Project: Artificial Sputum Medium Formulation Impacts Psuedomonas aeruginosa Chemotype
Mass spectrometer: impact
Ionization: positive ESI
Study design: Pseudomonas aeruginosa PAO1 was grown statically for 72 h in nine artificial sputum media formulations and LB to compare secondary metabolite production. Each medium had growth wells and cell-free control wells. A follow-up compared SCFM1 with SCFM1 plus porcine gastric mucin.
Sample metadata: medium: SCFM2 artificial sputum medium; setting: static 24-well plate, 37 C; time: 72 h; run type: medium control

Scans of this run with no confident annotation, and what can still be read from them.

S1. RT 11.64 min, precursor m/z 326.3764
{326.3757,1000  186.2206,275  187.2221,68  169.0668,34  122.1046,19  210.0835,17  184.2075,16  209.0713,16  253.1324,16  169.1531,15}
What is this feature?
Likely Didecyl-dimethylammonium, CCCCCCCCCC[N+](C)(C)CCCCCCCCCC or a close isomer (C22H48N, [M]+). Likely class: Organonitrogen compounds. A better scan would help confirm this. (p = 0.76).
Ranked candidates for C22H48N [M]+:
  Didecyl-dimethylammonium, CCCCCCCCCC[N+](C)(C)CCCCCCCCCC: 40%
  not listed: 60%
Peak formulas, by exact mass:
  186.2206 C12H28N+
  326.3757 precursor

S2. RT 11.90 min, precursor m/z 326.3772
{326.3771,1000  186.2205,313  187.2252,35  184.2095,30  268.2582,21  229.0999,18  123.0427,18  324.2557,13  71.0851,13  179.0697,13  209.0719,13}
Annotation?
Tentatively Didecyl-dimethylammonium, CCCCCCCCCC[N+](C)(C)CCCCCCCCCC or a related isomer (C22H48N, [M]+). Likely class: Organonitrogen compounds. A better scan would help confirm this. (p = 0.53).
Ranked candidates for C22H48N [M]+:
  Didecyl-dimethylammonium, CCCCCCCCCC[N+](C)(C)CCCCCCCCCC: 30%
  decyl-dimethyl-(8-methylnonyl)azanium, CCCCCCCCCC[N+](C)(C)CCCCCCCC(C)C: 3%
  not listed: 67%
Peak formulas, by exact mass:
  71.0851 C5H11+
  186.2205 C12H28N+
  326.3771 precursor

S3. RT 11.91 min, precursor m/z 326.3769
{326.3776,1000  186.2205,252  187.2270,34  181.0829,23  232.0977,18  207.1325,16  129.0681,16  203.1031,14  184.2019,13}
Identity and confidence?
Tentatively Didecyl-dimethylammonium, CCCCCCCCCC[N+](C)(C)CCCCCCCCCC or a related isomer (C22H48N, [M]+). Likely class: Organonitrogen compounds. A better scan would help confirm this. (p = 0.62).
Ranked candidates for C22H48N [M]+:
  Didecyl-dimethylammonium, CCCCCCCCCC[N+](C)(C)CCCCCCCCCC: 62%
  not listed: 38%
Peak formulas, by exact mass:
  186.2205 C12H28N+
  326.3776 precursor

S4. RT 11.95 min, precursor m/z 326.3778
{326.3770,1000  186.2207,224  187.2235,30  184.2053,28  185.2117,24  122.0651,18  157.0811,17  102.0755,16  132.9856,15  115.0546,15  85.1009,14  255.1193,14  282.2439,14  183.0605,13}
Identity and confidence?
Likely Didecyl-dimethylammonium, CCCCCCCCCC[N+](C)(C)CCCCCCCCCC or a close isomer (C22H48N, [M]+). Likely class: Organonitrogen compounds. (p = 0.82).
Ranked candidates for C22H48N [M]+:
  Didecyl-dimethylammonium, CCCCCCCCCC[N+](C)(C)CCCCCCCCCC: 34%
  not listed: 66%
Peak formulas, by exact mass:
  85.1009 C6H13+
  184.2053 C12H26N+
  186.2207 C12H28N+
  326.3770 precursor

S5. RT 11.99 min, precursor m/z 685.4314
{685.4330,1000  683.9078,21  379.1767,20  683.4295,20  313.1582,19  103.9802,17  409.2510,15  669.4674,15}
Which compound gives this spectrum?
Tentative composition C38H62NaO9+. A better scan would help confirm this.

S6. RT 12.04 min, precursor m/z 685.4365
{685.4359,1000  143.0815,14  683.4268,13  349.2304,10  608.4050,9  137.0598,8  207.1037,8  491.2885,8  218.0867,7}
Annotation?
Composition C42H63NaO4P+; not identified further. Another ion of the same compound would help confirm this.

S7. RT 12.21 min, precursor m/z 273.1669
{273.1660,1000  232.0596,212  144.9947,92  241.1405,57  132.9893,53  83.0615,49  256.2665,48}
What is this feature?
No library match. No formula scored well. Neutral losses: CH4O to 241.1405.

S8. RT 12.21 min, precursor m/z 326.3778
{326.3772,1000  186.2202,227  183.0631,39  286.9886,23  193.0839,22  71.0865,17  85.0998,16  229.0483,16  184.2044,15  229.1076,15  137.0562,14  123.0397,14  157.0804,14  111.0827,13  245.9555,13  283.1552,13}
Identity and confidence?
Tentatively Didecyl-dimethylammonium, CCCCCCCCCC[N+](C)(C)CCCCCCCCCC or a related isomer (C22H48N, [M]+). Likely class: Organonitrogen compounds. (p = 0.58).
Ranked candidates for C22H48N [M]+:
  Didecyl-dimethylammonium, CCCCCCCCCC[N+](C)(C)CCCCCCCCCC: 34%
  decyl-dimethyl-(8-methylnonyl)azanium, CCCCCCCCCC[N+](C)(C)CCCCCCCC(C)C: 4%
  not listed: 62%
Peak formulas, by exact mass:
  71.0865 C5H11+
  85.0998 C6H13+
  184.2044 C12H26N+
  186.2202 C12H28N+
  326.3772 precursor

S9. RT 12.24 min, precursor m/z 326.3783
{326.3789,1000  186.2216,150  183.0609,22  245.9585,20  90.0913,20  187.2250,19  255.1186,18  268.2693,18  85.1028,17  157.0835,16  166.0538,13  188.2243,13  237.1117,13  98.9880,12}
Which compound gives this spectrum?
Tentatively Didecyl-dimethylammonium, CCCCCCCCCC[N+](C)(C)CCCCCCCCCC or a related isomer (C22H48N, [M]+).

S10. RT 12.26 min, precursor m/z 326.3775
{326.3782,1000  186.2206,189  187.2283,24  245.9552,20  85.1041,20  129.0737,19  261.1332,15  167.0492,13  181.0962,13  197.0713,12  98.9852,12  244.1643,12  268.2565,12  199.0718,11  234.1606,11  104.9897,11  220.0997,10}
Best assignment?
Tentatively Didecyl-dimethylammonium, CCCCCCCCCC[N+](C)(C)CCCCCCCCCC or a related isomer (C22H48N, [M]+). Likely class: Organonitrogen compounds. A better scan would help confirm this. (p = 0.58).
Ranked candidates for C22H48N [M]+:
  Didecyl-dimethylammonium, CCCCCCCCCC[N+](C)(C)CCCCCCCCCC: 58%
  decyl-dimethyl-(8-methylnonyl)azanium, CCCCCCCCCC[N+](C)(C)CCCCCCCC(C)C: 6%
  not listed: 36%
Peak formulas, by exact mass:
  186.2206 C12H28N+
  326.3782 precursor

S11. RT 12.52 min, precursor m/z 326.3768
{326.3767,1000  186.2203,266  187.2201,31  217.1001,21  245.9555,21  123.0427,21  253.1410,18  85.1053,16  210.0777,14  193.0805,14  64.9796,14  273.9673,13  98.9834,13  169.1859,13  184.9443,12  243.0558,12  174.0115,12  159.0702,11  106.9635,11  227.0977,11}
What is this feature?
Composition C22H48N+; not identified further. Likely class: Organonitrogen compounds. A better scan would help confirm this. (p = 0.98).
Peak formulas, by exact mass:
  186.2203 C12H28N+
  326.3767 precursor

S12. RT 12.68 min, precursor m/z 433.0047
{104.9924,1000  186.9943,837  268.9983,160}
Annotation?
Probably not a sample metabolite as such: salt cluster ion, C10H15O10Na6+. (p = 0.87)

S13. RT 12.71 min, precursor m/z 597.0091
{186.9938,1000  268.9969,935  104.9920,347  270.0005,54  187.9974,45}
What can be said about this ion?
Probably not a sample metabolite as such: salt cluster ion, C14H21O14Na8+. (p = 0.85)

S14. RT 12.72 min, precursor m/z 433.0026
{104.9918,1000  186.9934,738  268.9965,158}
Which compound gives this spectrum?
Probably not a sample metabolite as such: salt cluster ion, C10H15O10Na6+. (p = 0.87)

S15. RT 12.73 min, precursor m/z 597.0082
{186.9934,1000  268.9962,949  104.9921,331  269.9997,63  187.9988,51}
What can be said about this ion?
Probably not a sample metabolite as such: salt cluster ion, C14H21O14Na8+. (p = 0.85)

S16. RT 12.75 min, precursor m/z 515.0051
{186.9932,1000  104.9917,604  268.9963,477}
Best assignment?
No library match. Tentative formulas, best first: C18H15N2O12S2+ (score 0.21, explains 100%).
